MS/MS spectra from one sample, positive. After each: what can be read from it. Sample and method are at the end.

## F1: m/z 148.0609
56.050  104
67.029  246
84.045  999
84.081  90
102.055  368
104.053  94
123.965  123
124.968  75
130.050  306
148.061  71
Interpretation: Likely glutamic acid, NC(CCC(=O)O)C(=O)O (C5H9NO4, [M+H]+). Retention 346 s.
Fragment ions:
56.050: C3H6N+ (loss of C2H4O4)
84.045: C4H6NO+ (loss of CH2O2 + H2O)
102.055: C4H8NO2+ (loss of CH2O2)
130.050: C5H8NO3+ (loss of H2O)
148.061: C5H10NO4+ precursor
Candidates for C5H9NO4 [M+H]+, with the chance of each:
glutamic acid, NC(CCC(=O)O)C(=O)O 0.89
other 0.11

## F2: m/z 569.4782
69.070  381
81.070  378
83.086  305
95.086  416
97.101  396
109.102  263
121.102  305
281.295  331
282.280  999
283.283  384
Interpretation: Likely formula C34H64O6 ([M+H]+, ion C34H65O6+). A better scan would help confirm this. Retention 344 s.
Fragment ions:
69.070: C5H9+
81.070: C6H9+
83.086: C6H11+
95.086: C7H11+
97.101: C7H13+
109.102: C8H13+
121.102: C9H13+

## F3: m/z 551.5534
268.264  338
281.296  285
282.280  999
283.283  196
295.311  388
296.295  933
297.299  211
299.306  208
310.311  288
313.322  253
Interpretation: Tentatively N-[2-(hexadecanoylamino)ethyl]heptadecanamide, CCCCCCCCCCCCCCCCC(=O)NCCNC(=O)CCCCCCCCCCCCCCC or a related isomer (C35H70N2O2, [M+H]+). Retention 344 s.
Fragment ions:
268.264: C17H34NO+
281.296: C18H37N2+
282.280: C18H36NO+
295.311: C19H39N2+
296.295: C19H38NO+
299.306: C18H39N2O+
310.311: C20H40NO+
313.322: C19H41N2O+
Candidates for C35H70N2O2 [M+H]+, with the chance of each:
N-[2-(hexadecanoylamino)ethyl]heptadecanamide, CCCCCCCCCCCCCCCCC(=O)NCCNC(=O)CCCCCCCCCCCCCCC 0.56
N-[3-(hexadecanoylamino)propyl]hexadecanamide, CCCCCCCCCCCCCCCC(=O)NCCCNC(=O)CCCCCCCCCCCCCCC 0.08
other 0.36

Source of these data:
Organism: Mus musculus
Acquired on: Q Exactive
Study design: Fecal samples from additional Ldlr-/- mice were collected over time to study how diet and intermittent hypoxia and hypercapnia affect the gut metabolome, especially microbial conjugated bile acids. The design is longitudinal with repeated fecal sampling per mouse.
Sample: material: feces
Data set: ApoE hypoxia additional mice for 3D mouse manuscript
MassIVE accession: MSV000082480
